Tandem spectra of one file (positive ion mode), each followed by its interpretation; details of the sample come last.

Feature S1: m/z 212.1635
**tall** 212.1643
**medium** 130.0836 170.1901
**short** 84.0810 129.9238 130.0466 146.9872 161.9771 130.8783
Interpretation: Composition C12H22NO2+; not identified further. This scan alone may not settle the call. RT 12.7 min.

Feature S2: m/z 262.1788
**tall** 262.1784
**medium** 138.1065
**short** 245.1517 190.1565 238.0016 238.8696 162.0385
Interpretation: Best ion formula, uncertain: C16H24NO2+. This scan alone may not settle the call. RT 12.2 min.

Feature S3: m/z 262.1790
**tall** 262.1798 [precursor]
**short** 220.1691 [C14H22NO+ loss of C2H2O] 220.8672 159.0802 [C11H11O+] 216.1478 [C15H20O+•]
Interpretation: Likely formula C16H23NO2 ([M+H]+, ion C16H24NO2+). RT 12.0 min.

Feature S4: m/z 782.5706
**tall** 184.0719 [C5H15NO4P+]
**medium** 782.5676 [precursor] 780.5491 146.9794
**short** 721.4802 597.4830 185.0762 779.5151 575.4948 125.0014
Interpretation: Best ion formula, uncertain: C44H81NO8P+. Class: Glycerophospholipids. RT 12.5 min.

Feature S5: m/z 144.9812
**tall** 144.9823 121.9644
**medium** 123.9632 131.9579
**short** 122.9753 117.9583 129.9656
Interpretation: Reads as inorganic or metal-containing ion. RT 12.3 min.

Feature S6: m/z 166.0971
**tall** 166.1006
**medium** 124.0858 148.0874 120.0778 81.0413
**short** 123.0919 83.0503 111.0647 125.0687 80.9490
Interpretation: Mass differences fit C2H2O to 124.0858. Fragments with one fitting formula: 123.0919 C7H11N2+. RT 12.6 min.

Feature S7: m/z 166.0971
**tall** 166.0954 [precursor]
**medium** 124.0858 [C6H10N3+ loss of C2H2O]
**short** 148.0854 [C8H10N3+ loss of H2O] 107.0638 147.0915 125.0645 84.0419
Interpretation: Likely formula C8H11N3O ([M+H]+, ion C8H12N3O+). This scan alone may not settle the call. RT 12.1 min.
Chance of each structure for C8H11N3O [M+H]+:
- N-(2,5-dimethylpyrimidin-4-yl)acetamide, CC(=O)Nc1nc(C)ncc1C (in silico) 0.06
- N-(2,6-dimethylpyrimidin-4-yl)acetamide, CC(=O)Nc1cc(C)nc(C)n1 (in silico) 0.05
- N-(4,6-dimethylpyrimidin-2-yl)acetamide, CC(=O)Nc1nc(C)cc(C)n1 0.05
- something else 0.84

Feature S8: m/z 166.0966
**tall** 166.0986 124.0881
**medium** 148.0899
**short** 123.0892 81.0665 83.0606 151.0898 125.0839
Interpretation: Mass differences fit HNCO to 123.0892. Fragments with one fitting formula: 83.0606 C4H7N2+. RT 12.0 min.

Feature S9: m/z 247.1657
**tall** 124.0851 [C6H10N3+]
**medium** 247.1645 [precursor] 206.1444 165.1149
**short** 125.0900 163.9623 219.9927 191.0670 228.2321 152.9868
Interpretation: Best ion formula, uncertain: C12H19N6+. This scan alone may not settle the call. RT 12.1 min.

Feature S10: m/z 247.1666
**tall** 124.0858 [C6H10N3+] 247.1667 [precursor]
**medium** 80.9469
**short** 124.0374 166.0966 121.0717 141.9801 106.0843 164.1050 189.1191
Interpretation: Best ion formula, uncertain: C12H19N6+. This scan alone may not settle the call. RT 12.7 min.

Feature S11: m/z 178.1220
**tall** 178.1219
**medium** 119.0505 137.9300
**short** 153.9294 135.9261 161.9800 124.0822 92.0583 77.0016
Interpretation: Best ion formula, uncertain: C11H16NO+. RT 12.5 min.

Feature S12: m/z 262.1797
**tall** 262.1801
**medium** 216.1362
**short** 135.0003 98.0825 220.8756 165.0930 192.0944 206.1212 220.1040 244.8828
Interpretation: Best ion formula, uncertain: C16H24NO2+. RT 12.7 min.

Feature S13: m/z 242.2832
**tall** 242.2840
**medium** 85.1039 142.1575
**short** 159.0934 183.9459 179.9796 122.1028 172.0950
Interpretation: Composition C16H36N+; not identified further. RT 12.4 min.

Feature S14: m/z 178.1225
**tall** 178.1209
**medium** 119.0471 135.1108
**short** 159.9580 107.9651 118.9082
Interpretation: Best ion formula, uncertain: C11H16NO+. RT 12.4 min.

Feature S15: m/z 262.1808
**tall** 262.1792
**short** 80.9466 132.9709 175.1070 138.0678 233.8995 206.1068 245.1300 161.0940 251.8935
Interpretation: Best ion formula, uncertain: C16H24NO2+. This scan alone may not settle the call. RT 12.1 min.

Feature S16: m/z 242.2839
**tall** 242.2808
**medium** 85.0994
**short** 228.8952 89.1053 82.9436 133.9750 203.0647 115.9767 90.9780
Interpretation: Composition C16H36N+; not identified further. RT 12.6 min.

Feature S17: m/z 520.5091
**tall** 264.2682 [C18H34N+] 520.5086 [precursor]
**medium** 265.2685 282.2791 [C18H36NO+] 502.4971 [C34H64NO+ loss of H2O] 252.2743
**short** 518.3368 236.2228 162.9911 253.2741
Interpretation: Composition C34H66NO2+; not identified further. Class: Sphingolipids. This scan alone may not settle the call. RT 12.4 min.

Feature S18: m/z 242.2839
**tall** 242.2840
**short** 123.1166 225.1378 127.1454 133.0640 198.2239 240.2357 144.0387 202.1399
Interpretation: Composition C16H36N+; not identified further. RT 12.4 min.

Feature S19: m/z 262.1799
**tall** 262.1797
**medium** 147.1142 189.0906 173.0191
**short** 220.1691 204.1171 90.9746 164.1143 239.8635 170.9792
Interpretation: Best ion formula, uncertain: C16H24NO2+. RT 12.7 min.

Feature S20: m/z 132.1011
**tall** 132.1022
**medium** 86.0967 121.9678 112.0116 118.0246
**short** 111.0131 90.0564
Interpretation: Likely formula C6H13NO2 ([M+H]+, ion C6H14NO2+). RT 12.6 min.

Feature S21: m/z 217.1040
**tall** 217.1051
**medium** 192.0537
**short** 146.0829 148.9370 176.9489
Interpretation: Reads as inorganic or metal-containing ion. This scan alone may not settle the call. RT 12.7 min.

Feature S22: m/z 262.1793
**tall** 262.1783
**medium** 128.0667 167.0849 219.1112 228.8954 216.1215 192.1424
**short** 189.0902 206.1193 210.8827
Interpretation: Best ion formula, uncertain: C16H24NO2+. This scan alone may not settle the call. RT 12.1 min.

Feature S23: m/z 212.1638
**tall** 130.0849 [C6H12NO2+ loss of C6H10] 212.1642 [precursor]
**medium** 128.0690 [C6H10NO2+ loss of C6H12] 131.9746 123.1175 170.1895
**short** 130.0579 168.0710
Interpretation: Likely formula C12H21NO2 ([M+H]+, ion C12H22NO2+). This scan alone may not settle the call. RT 12.1 min.
Chance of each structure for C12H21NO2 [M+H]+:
- 1-(cyclohexylamino)cyclopentane-1-carboxylic acid, O=C(O)C1(NC2CCCCC2)CCCC1 0.45
- cyclohexyl piperidine-2-carboxylate, O=C(OC1CCCCC1)C1CCCCN1 0.04
- something else 0.51

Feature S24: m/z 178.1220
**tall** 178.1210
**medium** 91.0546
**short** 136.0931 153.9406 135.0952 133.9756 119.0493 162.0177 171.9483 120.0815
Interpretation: Best ion formula, uncertain: C11H16NO+. RT 12.5 min.

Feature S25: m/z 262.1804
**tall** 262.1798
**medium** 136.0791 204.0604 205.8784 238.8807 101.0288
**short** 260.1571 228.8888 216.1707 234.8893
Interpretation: Best ion formula, uncertain: C16H24NO2+. This scan alone may not settle the call. RT 12.2 min.

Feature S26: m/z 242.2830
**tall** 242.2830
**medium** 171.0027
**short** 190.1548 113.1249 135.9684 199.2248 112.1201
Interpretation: Best ion formula, uncertain: C16H36N+. RT 12.4 min.

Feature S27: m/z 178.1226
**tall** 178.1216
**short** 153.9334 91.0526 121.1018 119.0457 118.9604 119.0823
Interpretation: Best ion formula, uncertain: C11H16NO+. RT 12.6 min.

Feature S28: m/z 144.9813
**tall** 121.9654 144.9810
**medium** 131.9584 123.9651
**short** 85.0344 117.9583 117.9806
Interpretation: Reads as inorganic or metal-containing ion. RT 12.4 min.

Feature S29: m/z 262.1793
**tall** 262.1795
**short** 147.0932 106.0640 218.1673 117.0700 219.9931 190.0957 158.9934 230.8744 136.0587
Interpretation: Likely formula C16H23NO2 ([M+H]+, ion C16H24NO2+). RT 12.0 min.

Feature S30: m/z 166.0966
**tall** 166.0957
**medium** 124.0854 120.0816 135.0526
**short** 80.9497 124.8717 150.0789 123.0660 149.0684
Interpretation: Best ion formula, uncertain: C8H12N3O+. This scan alone may not settle the call. RT 12.7 min.

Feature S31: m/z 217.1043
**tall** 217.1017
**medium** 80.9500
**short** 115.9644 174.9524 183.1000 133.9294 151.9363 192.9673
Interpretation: Reads as inorganic or metal-containing ion. This scan alone may not settle the call. RT 12.2 min.

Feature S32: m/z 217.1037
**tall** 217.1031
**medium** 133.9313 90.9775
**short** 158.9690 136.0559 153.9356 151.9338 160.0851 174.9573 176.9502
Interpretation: Reads as inorganic or metal-containing ion. This scan alone may not settle the call. RT 12.7 min.

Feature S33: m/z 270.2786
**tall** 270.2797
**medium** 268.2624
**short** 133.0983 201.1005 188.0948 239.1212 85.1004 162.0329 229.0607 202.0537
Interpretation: Fragments with one fitting formula: 85.1004 C6H13+. RT 12.2 min.

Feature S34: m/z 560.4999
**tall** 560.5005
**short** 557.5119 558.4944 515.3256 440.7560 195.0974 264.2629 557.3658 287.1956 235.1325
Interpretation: Composition C34H67NNaO3+; not identified further. This ion alone may not settle the call. RT 12.4 min.

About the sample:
Organism: Mus musculus
Instrument: maXis
Health: autism spectrum disorder model
Project: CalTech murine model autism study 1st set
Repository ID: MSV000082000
